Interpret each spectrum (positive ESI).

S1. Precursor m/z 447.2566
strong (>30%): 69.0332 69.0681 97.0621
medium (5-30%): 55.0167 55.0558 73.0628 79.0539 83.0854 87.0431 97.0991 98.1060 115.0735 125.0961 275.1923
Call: Best ion formula, uncertain: C22H39O9+. RT = 2.2 min.
Peaks: 55.0167 = C3H3O+; 69.0332 = C4H5O+; 69.0681 = C5H9+; 79.0539 = C6H7+; 83.0854 = C6H11+; 87.0431 = C4H7O2+; 115.0735 = C6H11O2+; 125.0961 = C8H13O+

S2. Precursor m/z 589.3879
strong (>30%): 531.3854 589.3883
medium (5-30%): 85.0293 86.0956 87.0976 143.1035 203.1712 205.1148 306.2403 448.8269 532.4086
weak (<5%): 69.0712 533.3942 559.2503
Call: Small ions: 86.0956 C5H12N+, 85.0293 C4H5O2+, 69.0712 C5H9+. Commonly read as 86.0956 (leucine or isoleucine immonium), though other structures fit. No confident formula. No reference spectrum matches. RT = 2.7 min

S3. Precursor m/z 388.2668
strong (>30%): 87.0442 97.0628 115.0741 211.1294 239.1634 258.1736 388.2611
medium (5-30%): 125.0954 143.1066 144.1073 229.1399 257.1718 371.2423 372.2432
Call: Best ion formula, uncertain: C20H38NO6+. RT = 2.7 min.
Peaks: 87.0442 = C4H7O2+; 115.0741 = C6H11O2+; 125.0954 = C8H13O+; 143.1066 = C8H15O2+; 239.1634 = C14H23O3+; 257.1718 = C14H25O4+; 371.2423 = C20H35O6+ (loss of NH3)

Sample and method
Sample origin: Antarctic bacteria
MS platform: Agilent QTOF
Title: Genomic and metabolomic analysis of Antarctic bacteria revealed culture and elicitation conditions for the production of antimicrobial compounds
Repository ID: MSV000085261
